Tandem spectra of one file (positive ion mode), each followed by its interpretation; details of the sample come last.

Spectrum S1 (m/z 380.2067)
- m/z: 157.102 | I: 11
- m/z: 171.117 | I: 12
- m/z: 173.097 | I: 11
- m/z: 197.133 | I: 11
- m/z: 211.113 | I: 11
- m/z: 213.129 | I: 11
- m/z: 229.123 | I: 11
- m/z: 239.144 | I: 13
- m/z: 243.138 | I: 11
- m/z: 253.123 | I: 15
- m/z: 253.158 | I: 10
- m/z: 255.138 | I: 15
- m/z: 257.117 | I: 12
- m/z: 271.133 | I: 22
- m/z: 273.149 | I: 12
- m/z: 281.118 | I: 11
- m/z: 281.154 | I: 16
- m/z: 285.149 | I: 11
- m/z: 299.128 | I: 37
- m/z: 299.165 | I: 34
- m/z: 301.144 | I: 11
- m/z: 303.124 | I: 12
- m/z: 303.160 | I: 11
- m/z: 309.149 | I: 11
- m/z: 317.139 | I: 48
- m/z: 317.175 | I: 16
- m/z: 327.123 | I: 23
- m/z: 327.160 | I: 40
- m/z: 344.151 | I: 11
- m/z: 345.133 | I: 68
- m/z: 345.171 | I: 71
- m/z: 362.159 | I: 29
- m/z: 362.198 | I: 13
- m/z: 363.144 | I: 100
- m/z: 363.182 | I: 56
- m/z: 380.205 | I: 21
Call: C20H30NO6+; most likely C20H26O6 as [M+NH4]+. No structure assigned. (p = 0.98). RT 321 s.
Peaks:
- m/z 380.205 C20H30NO6+ precursor
- m/z 363.182 C20H27O6+ (loss of NH3)
- m/z 362.198 C20H28NO5+ (loss of H2O)
- m/z 345.171 C20H25O5+ (loss of H2O + NH3)
- m/z 327.160 C20H23O4+ (loss of 2 H2O + NH3)
- m/z 317.175 C19H25O4+ (loss of CH5NO2)
- m/z 317.139 C18H21O5+ (loss of C2H9NO)
- m/z 309.149 C20H21O3+ (loss of H9NO3)
- m/z 303.160 C18H23O4+ (loss of C2H7NO2)
- m/z 303.124 C17H19O5+ (loss of C3H11NO)
- m/z 301.144 C18H21O4+ (loss of C2H9NO2)
- m/z 299.165 C19H23O3+ (loss of CH7NO3)
- m/z 299.128 C18H19O4+ (loss of C2H11NO2)
- m/z 285.149 C18H21O3+ (loss of C2H9NO3)
- m/z 281.154 C19H21O2+ (loss of CH9NO4)
- m/z 281.118 C18H17O3+ (loss of C2H13NO3)
- m/z 273.149 C17H21O3+
- m/z 271.133 C17H19O3+
- m/z 255.138 C17H19O2+
- m/z 253.123 C17H17O2+
- m/z 243.138 C16H19O2+
- m/z 239.144 C17H19O+
- m/z 229.123 C15H17O2+
- m/z 197.133 C15H17+
- m/z 173.097 C12H13O+
- m/z 171.117 C13H15+
- m/z 157.102 C12H13+

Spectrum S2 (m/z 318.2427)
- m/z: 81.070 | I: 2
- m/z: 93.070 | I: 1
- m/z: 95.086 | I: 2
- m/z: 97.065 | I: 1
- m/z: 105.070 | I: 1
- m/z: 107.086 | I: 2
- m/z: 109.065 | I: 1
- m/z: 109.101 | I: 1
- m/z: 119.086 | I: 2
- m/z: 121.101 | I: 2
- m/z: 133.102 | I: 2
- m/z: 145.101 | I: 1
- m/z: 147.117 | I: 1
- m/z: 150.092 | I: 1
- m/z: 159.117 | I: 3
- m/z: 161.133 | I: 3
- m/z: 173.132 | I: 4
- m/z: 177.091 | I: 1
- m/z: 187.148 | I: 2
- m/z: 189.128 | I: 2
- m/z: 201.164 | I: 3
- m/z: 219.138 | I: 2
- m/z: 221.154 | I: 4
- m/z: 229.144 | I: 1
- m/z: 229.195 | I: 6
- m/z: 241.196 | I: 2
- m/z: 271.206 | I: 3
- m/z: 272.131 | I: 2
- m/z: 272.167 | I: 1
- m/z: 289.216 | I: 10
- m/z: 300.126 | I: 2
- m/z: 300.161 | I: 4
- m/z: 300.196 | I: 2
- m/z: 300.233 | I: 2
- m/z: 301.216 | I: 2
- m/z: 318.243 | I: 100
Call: C20H32NO2+; most likely C20H31NO2 as [M+H]+. No structure assigned. (p = 0.79). RT 324 s.
Peaks:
- m/z 318.243 C20H32NO2+ precursor
- m/z 300.233 C20H30NO+ (loss of H2O)
- m/z 289.216 C19H29O2+ (loss of CH3N)
- m/z 271.206 C19H27O+ (loss of CH5NO)
- m/z 241.196 C18H25+ (loss of C2H7NO2)
- m/z 221.154 C14H21O2+ (loss of C6H11N)
- m/z 201.164 C15H21+
- m/z 189.128 C13H17O+
- m/z 187.148 C14H19+
- m/z 177.091 C11H13O2+
- m/z 173.132 C13H17+
- m/z 161.133 C12H17+
- m/z 159.117 C12H15+
- m/z 150.092 C9H12NO+
- m/z 147.117 C11H15+
- m/z 145.101 C11H13+
- m/z 133.102 C10H13+
- m/z 121.101 C9H13+
- m/z 119.086 C9H11+
- m/z 109.101 C8H13+
- m/z 109.065 C7H9O+
- m/z 107.086 C8H11+
- m/z 105.070 C8H9+
- m/z 97.065 C6H9O+
- m/z 95.086 C7H11+
- m/z 93.070 C7H9+
- m/z 81.070 C6H9+

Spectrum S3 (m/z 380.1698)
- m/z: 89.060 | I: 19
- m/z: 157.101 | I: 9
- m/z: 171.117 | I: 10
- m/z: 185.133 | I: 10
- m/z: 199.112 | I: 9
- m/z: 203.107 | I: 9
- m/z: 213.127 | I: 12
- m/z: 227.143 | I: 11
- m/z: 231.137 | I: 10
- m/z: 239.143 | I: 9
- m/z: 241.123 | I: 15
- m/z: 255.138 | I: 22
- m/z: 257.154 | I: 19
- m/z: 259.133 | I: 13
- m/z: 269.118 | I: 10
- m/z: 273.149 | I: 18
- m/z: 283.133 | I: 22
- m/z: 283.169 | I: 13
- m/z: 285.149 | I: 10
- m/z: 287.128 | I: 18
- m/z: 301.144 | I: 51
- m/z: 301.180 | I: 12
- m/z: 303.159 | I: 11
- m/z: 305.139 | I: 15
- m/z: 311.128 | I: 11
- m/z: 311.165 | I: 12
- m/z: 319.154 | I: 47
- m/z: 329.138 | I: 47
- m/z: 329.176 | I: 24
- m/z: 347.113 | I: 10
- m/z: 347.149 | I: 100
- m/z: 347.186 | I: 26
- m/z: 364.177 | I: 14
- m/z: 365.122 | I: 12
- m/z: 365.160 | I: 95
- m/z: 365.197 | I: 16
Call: Composition C19H26NO7+; not identified further. This scan alone may not settle the call. RT 327 s.

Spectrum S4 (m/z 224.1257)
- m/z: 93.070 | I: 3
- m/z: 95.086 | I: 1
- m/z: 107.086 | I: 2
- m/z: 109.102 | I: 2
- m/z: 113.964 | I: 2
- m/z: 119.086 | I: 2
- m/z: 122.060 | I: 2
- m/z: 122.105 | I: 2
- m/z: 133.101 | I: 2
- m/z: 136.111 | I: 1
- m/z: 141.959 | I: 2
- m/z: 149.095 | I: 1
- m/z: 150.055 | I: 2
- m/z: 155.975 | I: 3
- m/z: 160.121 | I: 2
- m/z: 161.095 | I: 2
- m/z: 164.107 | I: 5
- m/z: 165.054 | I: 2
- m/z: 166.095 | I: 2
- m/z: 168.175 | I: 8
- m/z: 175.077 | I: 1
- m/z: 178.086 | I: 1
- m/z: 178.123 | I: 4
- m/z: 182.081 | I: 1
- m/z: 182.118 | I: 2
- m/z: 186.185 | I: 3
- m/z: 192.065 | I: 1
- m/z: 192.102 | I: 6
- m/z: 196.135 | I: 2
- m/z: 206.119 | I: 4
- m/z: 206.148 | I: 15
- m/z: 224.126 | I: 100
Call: Composition C10H19NNaO3+; not identified further. This ion alone may not settle the call. RT 335 s.

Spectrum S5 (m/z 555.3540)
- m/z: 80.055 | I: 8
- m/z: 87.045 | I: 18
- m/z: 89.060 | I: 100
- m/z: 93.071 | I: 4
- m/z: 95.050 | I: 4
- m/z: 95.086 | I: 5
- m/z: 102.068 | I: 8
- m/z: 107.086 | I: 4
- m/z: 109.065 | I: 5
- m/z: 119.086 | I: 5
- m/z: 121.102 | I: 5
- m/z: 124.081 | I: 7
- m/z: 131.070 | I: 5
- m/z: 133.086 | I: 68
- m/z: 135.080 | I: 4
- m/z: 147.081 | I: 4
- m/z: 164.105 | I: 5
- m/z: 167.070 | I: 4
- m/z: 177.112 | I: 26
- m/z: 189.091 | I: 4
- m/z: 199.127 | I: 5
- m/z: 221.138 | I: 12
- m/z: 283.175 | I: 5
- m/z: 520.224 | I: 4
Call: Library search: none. Formula: undetermined. By mass alone: 133.086 C6H13O3+, 119.086 C9H11+, 109.065 C7H9O+, 89.060 C4H9O2+, 87.045 C4H7O2+. Often a marker: 133.086 (polyethylene glycol unit), 89.060 (polyethylene glycol unit); isomers are possible. RT 346 s.

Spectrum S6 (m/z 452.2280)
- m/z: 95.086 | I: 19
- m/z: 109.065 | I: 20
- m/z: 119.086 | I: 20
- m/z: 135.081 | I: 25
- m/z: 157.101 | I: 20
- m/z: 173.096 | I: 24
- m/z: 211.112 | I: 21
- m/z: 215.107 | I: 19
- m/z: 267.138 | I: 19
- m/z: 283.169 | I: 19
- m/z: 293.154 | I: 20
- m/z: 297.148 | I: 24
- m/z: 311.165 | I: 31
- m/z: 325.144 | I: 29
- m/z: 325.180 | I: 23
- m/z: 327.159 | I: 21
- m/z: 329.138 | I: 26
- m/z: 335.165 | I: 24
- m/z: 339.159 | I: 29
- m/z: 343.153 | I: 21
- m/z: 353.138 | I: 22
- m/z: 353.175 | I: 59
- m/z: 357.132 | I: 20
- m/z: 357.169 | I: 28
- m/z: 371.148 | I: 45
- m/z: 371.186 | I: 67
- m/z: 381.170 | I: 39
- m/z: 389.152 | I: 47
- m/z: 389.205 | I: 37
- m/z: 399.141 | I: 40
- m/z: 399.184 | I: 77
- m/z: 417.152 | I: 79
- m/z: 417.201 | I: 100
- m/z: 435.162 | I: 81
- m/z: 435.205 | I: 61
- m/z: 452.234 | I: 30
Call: Composition C23H34NO8+; not identified further. RT 354 s.

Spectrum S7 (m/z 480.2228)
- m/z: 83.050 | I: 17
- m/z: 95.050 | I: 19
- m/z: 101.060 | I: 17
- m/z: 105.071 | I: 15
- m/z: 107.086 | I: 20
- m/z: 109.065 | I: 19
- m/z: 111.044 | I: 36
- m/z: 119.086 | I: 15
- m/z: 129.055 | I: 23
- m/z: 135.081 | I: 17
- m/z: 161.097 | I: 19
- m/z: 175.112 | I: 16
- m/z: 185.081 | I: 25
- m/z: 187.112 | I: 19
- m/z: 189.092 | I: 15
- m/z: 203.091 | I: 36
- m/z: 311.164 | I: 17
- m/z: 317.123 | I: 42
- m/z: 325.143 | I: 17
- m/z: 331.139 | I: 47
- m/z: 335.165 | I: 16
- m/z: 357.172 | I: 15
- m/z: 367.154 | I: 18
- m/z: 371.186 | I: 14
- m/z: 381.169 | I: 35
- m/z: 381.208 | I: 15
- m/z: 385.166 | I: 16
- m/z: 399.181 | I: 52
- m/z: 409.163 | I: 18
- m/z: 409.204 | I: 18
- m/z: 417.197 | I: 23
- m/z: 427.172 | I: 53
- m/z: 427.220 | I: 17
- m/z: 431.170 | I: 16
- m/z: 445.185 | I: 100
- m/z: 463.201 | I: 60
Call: Best ion formula, uncertain: C24H34NO9+. (p = 0.89). RT 356 s.
Peaks:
- m/z 431.170 C23H27O8+ (loss of CH7NO)
- m/z 427.220 C21H33NO8+•
- m/z 399.181 C23H27O6+ (loss of CH7NO3)
- m/z 385.166 C22H25O6+ (loss of C2H9NO3)
- m/z 371.186 C22H27O5+
- m/z 357.172 C21H25O5+
- m/z 335.165 C22H23O3+
- m/z 311.164 C20H23O3+
- m/z 189.092 C12H13O2+
- m/z 187.112 C13H15O+
- m/z 185.081 C9H13O4+
- m/z 175.112 C12H15O+
- m/z 161.097 C11H13O+
- m/z 135.081 C9H11O+
- m/z 129.055 C6H9O3+
- m/z 119.086 C9H11+
- m/z 111.044 C6H7O2+
- m/z 109.065 C7H9O+
- m/z 107.086 C8H11+
- m/z 105.071 C8H9+
- m/z 101.060 C5H9O2+
- m/z 95.050 C6H7O+
- m/z 83.050 C5H7O+

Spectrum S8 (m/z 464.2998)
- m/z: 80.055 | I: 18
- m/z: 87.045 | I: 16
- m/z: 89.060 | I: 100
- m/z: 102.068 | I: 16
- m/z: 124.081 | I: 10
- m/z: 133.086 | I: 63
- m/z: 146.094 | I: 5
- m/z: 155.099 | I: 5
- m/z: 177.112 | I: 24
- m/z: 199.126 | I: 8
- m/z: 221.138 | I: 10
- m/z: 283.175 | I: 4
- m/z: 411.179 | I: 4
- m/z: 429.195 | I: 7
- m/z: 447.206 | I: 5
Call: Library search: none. Tentative formulas, best first: C26H42NO6+ 0.24. By mass alone: 133.086 C6H13O3+, 89.060 C4H9O2+, 87.045 C4H7O2+. Often a marker: 133.086 (polyethylene glycol unit), 89.060 (polyethylene glycol unit); isomers are possible. RT 368 s.

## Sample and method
Source given for the study: environmental samples
Acquired on: Q Exactive
Preparation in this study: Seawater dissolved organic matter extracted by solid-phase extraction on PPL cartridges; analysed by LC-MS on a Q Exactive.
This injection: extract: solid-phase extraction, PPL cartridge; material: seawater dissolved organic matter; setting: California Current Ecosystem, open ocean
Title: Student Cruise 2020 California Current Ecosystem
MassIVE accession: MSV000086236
